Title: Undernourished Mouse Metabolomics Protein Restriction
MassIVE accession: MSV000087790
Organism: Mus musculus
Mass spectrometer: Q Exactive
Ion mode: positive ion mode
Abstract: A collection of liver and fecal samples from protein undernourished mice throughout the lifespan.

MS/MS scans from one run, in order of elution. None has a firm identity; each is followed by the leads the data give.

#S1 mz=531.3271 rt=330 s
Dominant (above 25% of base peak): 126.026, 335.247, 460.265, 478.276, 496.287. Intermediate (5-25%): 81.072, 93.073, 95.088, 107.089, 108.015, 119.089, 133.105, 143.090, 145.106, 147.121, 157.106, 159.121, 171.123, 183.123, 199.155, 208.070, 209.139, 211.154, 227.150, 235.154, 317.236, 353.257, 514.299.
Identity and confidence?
Neutral losses: NH3 to 514.299, H2O + NH3 to 496.287. Formula: undetermined. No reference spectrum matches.

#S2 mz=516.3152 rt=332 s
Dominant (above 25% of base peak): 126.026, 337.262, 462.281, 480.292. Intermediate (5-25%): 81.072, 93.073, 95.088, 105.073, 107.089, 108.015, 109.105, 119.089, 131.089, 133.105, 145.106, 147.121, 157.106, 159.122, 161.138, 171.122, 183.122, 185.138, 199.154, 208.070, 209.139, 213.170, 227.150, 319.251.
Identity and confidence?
Neutral losses: 2 H2O to 480.292, 3 H2O to 462.281. Formula: undetermined. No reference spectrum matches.

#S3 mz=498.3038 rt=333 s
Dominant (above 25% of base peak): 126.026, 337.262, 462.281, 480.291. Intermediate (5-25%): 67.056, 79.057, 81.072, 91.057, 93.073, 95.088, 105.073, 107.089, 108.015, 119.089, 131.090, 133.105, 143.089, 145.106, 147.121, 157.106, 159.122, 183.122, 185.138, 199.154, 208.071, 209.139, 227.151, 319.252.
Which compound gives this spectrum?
Neutral losses: H2O to 480.291, 2 H2O to 462.281. Formula: undetermined. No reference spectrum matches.

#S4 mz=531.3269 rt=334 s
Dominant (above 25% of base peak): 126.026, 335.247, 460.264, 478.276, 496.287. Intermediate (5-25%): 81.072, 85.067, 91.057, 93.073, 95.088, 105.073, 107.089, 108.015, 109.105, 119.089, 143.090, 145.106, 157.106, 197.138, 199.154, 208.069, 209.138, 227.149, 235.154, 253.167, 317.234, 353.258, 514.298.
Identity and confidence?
Neutral losses: NH3 to 514.298, H2O + NH3 to 496.287. Formula candidates: C30H47N2O4S+ (score 0.48, explains 82%). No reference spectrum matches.

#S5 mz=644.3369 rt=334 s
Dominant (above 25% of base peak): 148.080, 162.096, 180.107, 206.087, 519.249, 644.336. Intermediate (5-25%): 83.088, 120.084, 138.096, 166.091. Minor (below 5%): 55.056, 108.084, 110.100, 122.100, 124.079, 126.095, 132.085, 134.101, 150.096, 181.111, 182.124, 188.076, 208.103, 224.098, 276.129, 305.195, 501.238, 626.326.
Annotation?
Best ion formula, uncertain: C33H47N4O9+. What was isolated is the M+1 isotope of that ion.

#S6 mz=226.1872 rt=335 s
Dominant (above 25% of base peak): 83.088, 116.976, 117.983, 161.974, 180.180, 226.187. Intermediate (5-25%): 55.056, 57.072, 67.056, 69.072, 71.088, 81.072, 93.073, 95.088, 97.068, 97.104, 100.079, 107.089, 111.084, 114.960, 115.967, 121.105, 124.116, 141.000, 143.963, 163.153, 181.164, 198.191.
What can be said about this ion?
Neutral losses: CO to 198.191, CH2O2 to 180.180. Formula: undetermined. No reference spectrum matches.

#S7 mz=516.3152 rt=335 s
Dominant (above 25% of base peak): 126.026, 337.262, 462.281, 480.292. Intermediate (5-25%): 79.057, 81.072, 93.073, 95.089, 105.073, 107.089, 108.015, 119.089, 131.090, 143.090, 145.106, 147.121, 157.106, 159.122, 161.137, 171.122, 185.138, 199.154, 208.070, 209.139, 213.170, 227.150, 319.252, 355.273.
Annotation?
Neutral losses: 2 H2O to 480.292, 3 H2O to 462.281. Formula: undetermined. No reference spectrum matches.

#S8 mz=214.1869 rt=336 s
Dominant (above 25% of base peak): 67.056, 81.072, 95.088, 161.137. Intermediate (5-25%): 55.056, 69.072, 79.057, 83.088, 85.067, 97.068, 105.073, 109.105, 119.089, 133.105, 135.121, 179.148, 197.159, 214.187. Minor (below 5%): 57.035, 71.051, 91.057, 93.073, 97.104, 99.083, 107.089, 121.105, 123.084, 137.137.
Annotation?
Neutral losses: NH3 to 197.159, H2O + NH3 to 179.148. Formula: undetermined. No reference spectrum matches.

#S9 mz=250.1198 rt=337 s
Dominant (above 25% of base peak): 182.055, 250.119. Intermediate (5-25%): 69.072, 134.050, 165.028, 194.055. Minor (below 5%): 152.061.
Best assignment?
Neutral losses: C4H8 to 194.055. Formula candidates: C12H16N3O3+ (score 0.77, explains 59%). If right, neutral C12H15N3O3, [M+H]+. If C12H16N3O3+: main product ions: 194.055 C8H8N3O3+, 182.055 C7H8N3O3+, 165.028 C7H5N2O3+. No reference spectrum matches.

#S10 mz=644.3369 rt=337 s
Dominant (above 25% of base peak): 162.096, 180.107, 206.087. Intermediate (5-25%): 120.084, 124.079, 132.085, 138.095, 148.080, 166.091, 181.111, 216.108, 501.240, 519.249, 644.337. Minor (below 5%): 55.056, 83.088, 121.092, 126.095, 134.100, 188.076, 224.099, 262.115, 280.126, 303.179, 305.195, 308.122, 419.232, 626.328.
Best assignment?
Best ion formula, uncertain: C33H47N4O9+. What was isolated is the M+1 isotope of that ion.

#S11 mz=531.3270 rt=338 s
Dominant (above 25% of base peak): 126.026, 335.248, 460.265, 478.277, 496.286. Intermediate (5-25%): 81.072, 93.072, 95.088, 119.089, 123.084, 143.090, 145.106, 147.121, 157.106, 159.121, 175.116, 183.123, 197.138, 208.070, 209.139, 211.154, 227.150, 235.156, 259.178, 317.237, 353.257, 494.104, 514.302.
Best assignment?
Neutral losses: NH3 to 514.302, H2O + NH3 to 496.286. Formula: undetermined. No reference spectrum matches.

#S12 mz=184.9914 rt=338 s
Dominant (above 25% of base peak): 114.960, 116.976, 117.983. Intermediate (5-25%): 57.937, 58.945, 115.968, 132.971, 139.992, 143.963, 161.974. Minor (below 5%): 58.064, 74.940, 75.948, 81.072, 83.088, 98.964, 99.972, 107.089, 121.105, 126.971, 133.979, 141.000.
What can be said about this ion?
Reads as inorganic or metal-containing ion.

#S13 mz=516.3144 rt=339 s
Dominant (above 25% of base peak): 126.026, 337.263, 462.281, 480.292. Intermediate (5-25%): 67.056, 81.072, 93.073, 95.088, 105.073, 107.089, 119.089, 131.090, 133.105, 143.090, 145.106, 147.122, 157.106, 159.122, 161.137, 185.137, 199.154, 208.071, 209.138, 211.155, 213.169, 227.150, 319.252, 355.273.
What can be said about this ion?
Neutral losses: 2 H2O to 480.292, 3 H2O to 462.281. Formula: undetermined. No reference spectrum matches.

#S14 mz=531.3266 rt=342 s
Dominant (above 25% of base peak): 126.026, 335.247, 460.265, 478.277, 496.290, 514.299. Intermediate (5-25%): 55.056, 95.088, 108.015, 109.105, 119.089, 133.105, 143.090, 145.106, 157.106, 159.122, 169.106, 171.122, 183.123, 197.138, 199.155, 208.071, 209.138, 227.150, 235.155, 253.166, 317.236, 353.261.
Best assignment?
Neutral losses: NH3 to 514.299, H2O + NH3 to 496.290. Formula candidates: C30H47N2O4S+ (score 0.48, explains 85%). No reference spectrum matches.

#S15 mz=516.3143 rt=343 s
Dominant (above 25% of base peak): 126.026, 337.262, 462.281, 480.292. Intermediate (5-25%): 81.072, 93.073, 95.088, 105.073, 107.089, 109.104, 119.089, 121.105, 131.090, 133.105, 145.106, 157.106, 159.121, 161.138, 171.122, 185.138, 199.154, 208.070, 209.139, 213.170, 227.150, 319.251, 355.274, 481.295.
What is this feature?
Neutral losses: 2 H2O to 480.292, 3 H2O to 462.281. Formula: undetermined. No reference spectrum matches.

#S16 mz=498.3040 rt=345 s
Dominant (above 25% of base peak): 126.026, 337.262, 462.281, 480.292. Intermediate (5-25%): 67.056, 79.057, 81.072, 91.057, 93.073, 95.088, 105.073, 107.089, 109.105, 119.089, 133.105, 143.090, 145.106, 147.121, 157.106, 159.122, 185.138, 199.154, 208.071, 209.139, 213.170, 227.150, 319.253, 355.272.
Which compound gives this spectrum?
Neutral losses: H2O to 480.292, 2 H2O to 462.281. Formula: undetermined. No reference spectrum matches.

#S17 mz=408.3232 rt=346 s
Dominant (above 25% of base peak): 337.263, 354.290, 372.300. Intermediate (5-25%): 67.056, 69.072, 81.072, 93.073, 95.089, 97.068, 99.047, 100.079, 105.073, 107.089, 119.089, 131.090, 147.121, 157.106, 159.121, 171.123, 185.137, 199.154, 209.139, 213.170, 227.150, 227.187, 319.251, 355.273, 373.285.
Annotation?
Neutral losses: 2 H2O to 372.300, 3 H2O to 354.290. Formula: undetermined. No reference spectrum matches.

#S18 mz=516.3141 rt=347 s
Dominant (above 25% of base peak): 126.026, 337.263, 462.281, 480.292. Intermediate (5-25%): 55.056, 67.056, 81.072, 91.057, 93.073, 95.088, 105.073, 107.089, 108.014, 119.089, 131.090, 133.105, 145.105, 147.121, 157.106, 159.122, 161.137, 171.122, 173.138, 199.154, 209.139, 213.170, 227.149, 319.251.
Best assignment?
Neutral losses: 2 H2O to 480.292, 3 H2O to 462.281. Formula: undetermined. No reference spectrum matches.

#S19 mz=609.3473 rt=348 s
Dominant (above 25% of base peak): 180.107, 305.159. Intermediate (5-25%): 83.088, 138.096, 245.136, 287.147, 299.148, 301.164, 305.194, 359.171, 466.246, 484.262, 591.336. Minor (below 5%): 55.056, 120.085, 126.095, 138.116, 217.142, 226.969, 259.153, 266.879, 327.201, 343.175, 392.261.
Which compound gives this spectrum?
Formula candidates: C34H49N4O4S+ (score 0.08, explains 90%). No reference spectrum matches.
